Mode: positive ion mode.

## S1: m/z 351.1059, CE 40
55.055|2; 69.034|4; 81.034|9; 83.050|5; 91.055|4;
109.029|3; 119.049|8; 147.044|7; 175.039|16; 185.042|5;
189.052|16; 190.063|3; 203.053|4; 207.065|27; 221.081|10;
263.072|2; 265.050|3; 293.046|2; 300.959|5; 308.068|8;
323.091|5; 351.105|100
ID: Precursor loses C6H10O5 to 189.052. By mass alone: 109.029 C6H5O2+, 91.055 C7H7+, 83.050 C5H7O+, 81.034 C5H5O+, 69.034 C4H5O+, 55.055 C4H7+. Possible markers: 91.055 (benzyl or tropylium). Tentative formulas, best first: C15H20NaO8+ (score 0.18, explains 80%). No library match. The spectrum may be mixed. It comes off at 327 s.

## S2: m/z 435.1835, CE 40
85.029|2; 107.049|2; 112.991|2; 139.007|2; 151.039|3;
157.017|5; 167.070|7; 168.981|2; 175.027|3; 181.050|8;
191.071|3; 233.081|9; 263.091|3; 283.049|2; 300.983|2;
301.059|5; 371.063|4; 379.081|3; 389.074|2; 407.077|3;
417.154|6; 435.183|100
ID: By mass alone: 107.049 C7H7O+, 85.029 C4H5O2+. No formula scored well. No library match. The spectrum may be mixed. It comes off at 327 s.

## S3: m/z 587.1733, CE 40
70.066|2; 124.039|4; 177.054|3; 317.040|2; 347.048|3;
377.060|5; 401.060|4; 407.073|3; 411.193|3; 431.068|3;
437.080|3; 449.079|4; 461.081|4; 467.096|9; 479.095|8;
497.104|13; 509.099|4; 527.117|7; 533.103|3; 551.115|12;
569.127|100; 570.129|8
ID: Ion formula probably C27H32NaO13+. Another ion of the same compound would help confirm this. The spectrum may be mixed. It comes off at 327 s.

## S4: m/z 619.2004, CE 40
93.099|1; 106.029|3; 109.028|1 "C6H5O2+"; 124.039|4; 145.065|2 "C10H9O+";
152.071|1; 167.070|13 "C9H11O3+"; 173.060|2 "C11H9O2+"; 181.050|2 "C9H9O4+"; 189.052|1 "C9H10NaO3+";
203.053|3 "C6H12NaO6+"; 205.047|1 "C9H10NaO4+"; 207.065|2 "C11H11O4+"; 268.082|2; 300.923|1;
300.976|3; 439.136|2 "C22H24NaO8+ loss of C6H12O6"; 457.142|2; 617.160|1; 619.199|100 "C28H36NaO14+ precursor"
ID: Ion formula probably C28H36NaO14+. Confidence 0.70. It comes off at 328 s.

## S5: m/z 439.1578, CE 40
203.057|24; 215.828|4; 421.147|89 "C19H26NaO9+ loss of H2O"; 422.149|6; 439.157|100 "C19H28NaO10+ precursor"
ID: Ion formula probably C19H28NaO10+. Confidence 0.65. It comes off at 328 s.

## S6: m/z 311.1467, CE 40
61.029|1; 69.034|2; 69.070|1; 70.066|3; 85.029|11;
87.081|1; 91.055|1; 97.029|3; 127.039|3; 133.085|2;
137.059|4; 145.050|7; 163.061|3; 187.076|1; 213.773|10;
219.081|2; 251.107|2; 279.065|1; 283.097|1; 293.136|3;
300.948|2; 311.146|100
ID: Precursor loses H2O to 293.136. By mass alone: 97.029 C5H5O2+, 91.055 C7H7+, 87.081 C5H11O+, 85.029 C4H5O2+, 70.066 C4H8N+, 69.070 C5H9+, 69.034 C4H5O+, 61.029 C2H5O2+. Possible markers: 70.066 (proline immonium). No formula scored well. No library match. It comes off at 328 s.

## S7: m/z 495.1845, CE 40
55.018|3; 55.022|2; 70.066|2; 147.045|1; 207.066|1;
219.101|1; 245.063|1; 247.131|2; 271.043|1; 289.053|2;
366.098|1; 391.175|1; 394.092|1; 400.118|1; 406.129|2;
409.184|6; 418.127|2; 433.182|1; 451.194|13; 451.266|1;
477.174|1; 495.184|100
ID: Precursor loses C3H2O3 to 409.184. By mass alone: 70.066 C4H8N+, 55.018 C3H3O+. Tentative formulas, best first: C26H25F2N4O4+ (score 0.24, explains 87%). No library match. It comes off at 328 s.

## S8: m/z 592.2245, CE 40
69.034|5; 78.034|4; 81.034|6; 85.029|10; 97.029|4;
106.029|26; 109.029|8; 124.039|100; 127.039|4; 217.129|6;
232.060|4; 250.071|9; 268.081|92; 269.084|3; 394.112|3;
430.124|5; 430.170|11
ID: By mass alone: 85.029 C4H5O2+, 81.034 C5H5O+. No formula scored well. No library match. It comes off at 328 s.

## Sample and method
Organism or sample type: Triticum aestivum
Instrument: Thermo Q Exactive HF-X Orbitrap
Method: positive polarity, C18
Extract: 80% methanol
Strain: Zhengmai 7698
Material: grain
Run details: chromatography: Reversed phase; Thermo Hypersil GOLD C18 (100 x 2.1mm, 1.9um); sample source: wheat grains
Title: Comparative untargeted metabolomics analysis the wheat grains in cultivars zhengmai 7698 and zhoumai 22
